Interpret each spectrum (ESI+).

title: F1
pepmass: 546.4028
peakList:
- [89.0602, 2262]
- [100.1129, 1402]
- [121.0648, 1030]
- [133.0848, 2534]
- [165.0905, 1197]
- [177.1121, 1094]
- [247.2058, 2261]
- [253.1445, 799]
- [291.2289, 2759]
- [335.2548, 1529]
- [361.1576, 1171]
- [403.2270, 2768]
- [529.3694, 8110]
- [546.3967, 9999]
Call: Likely formula C29H52O8 ([M+NH4]+, ion C29H56NO8+). Observed at 13.5 min.

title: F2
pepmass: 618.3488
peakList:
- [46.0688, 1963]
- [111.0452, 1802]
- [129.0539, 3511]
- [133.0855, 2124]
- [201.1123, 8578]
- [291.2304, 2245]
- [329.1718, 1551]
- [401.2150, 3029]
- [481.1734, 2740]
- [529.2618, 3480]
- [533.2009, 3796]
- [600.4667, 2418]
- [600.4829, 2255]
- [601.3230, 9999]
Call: Best ion formula, uncertain: C30H52NO12+. Confidence 0.83. Observed at 12.6 min.
Peak formulas, by exact mass: 111.0452 C6H7O2+ | 129.0539 C6H9O3+ | 133.0855 C6H13O3+ | 201.1123 C10H17O4+ | 291.2304 C19H31O2+ | 401.2150 C20H33O8+ | 529.2618 C26H41O11+ loss of C4H11NO | 601.3230 C30H49O12+ loss of NH3
Candidates for C30H48O12 [M+NH4]+, with the chance of each: 0.21 (AA-BD)3 cyclic, O=C1CCCCC(=O)OCCCCOC(=O)CCCCC(=O)OCCCCOC(=O)CCCCC(=O)OCCCCO1 | 0.79 none of these

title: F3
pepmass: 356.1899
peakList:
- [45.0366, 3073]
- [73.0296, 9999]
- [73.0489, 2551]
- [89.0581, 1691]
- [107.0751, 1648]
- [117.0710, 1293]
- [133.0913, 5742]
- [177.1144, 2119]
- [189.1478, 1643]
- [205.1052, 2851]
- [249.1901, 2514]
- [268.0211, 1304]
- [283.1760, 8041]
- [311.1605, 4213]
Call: Low-mass fragments fit 117.0710 C9H9+, 73.0296 C3H5O2+. Observed at 11.8 min.

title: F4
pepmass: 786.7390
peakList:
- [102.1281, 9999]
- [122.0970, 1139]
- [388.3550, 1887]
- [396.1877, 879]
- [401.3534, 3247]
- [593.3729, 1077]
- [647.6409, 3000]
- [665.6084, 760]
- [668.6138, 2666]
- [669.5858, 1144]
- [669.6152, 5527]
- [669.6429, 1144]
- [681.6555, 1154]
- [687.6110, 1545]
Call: Low-mass fragments fit 122.0970 C8H12N+, 102.1281 C6H16N+. Observed at 13.9 min.

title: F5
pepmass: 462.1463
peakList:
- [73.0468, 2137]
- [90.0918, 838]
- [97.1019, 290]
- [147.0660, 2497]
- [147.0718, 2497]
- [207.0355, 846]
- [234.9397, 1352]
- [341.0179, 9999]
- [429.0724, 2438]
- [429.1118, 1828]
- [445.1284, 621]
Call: Likely siloxane background ion. This scan alone may not settle the call. Confidence 0.88. Observed at 11.8 min.

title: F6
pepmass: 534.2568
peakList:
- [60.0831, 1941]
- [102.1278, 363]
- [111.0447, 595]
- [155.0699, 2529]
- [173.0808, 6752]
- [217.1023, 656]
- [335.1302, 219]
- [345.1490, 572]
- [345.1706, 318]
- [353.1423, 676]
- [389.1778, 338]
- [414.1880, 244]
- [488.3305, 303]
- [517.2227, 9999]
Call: Likely formula C24H36O12 ([M+NH4]+, ion C24H40NO12+). Observed at 12.3 min.

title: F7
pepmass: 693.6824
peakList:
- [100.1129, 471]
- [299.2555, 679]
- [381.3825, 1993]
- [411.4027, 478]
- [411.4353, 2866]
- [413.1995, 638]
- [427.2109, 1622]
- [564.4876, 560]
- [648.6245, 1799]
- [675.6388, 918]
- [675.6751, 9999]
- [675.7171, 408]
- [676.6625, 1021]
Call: Candidate ion formulas, none certain: C44H89N2O3+, score 0.72. The first would be C44H88N2O3 as [M+H]+. If C44H89N2O3+: fragment formulas: 676.6625 C44H86NO3+, 675.6751 C44H87N2O2+, 381.3825 C24H49N2O+, 100.1129 C6H14N+. Neutral losses: H2O to 675.6751, C2H7N to 648.6245. Observed at 12.9 min.

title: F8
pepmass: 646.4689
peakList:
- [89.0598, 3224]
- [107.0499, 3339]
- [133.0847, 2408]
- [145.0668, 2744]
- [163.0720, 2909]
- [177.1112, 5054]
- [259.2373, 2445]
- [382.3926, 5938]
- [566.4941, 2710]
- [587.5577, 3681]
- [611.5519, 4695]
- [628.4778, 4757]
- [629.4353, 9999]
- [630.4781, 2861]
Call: Low-mass fragments fit 89.0598 C4H9O2+. Possible markers: 89.0598 (polyethylene glycol unit). Observed at 12.5 min.

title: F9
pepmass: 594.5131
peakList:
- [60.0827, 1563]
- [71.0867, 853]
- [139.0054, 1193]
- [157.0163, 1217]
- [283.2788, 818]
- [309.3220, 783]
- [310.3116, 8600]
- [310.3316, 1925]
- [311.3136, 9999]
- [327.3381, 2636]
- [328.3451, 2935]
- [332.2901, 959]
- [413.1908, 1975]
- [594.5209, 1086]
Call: Low-mass fragments fit 71.0867 C5H11+. Observed at 12.8 min.

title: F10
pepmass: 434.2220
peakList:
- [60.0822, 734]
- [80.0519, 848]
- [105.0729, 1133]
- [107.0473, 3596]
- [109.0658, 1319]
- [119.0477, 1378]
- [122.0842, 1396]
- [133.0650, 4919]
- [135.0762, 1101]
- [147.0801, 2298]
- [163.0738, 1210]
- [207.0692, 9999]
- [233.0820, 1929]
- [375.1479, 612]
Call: Low-mass fragments fit 109.0658 C7H9O+, 60.0822 C3H10N+. Observed at 12.7 min.

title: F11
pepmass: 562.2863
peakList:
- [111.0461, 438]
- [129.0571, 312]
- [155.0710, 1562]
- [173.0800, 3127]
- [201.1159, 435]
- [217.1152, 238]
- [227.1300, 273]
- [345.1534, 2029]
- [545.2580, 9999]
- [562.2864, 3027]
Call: Best ion formula, uncertain: C26H44NO12+. Confidence 0.69. Observed at 12.8 min.
Peak formulas, by exact mass: 155.0710 C8H11O3+ | 173.0800 C8H13O4+ | 345.1534 C16H25O8+ | 545.2580 C26H41O12+ loss of NH3 | 562.2864 C26H44NO12+ precursor

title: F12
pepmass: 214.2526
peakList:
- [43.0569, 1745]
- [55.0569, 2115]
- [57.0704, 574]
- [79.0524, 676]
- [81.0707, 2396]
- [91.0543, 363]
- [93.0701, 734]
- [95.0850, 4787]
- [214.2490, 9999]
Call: Low-mass fragments fit 57.0704 C4H9+. Observed at 11.8 min.

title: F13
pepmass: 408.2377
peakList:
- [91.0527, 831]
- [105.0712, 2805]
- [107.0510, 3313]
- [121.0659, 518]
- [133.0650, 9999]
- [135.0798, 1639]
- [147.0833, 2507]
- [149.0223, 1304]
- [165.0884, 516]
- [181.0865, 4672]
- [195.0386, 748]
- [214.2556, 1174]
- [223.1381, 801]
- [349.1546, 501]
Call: Best ion formula, uncertain: C22H34NO6+. Another ion of the same compound would help confirm this. Confidence 0.89. Observed at 11.8 min.
Peak formulas, by exact mass: 105.0712 C8H9+ | 121.0659 C8H9O+ | 133.0650 C9H9O+ | 135.0798 C9H11O+ | 181.0865 C10H13O3+

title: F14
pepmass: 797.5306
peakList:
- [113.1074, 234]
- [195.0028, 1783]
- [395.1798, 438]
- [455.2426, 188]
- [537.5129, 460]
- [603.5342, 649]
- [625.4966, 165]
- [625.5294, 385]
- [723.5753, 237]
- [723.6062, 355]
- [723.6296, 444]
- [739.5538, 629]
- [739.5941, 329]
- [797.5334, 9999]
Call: Best ion formula, uncertain: C42H79NaO10P+. Observed at 13.5 min.
Peak formulas, by exact mass: 195.0028 C3H9NaO6P+ | 797.5334 C42H79NaO10P+ precursor

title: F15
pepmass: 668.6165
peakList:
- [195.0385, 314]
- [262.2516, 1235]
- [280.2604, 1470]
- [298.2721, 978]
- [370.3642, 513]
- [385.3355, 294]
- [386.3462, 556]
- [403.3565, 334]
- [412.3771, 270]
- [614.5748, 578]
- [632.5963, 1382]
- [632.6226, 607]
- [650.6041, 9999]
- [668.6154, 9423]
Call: Best ion formula, uncertain: C41H82NO5+. This scan alone may not settle the call. Observed at 12.6 min.

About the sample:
Source given for the study: unidentified soil organisms
Instrument: TripleTOF 5600
Material: soil
Method: positive mode, TripleTOF 5600
Study: Nitrogen deposition soil samples
Accession: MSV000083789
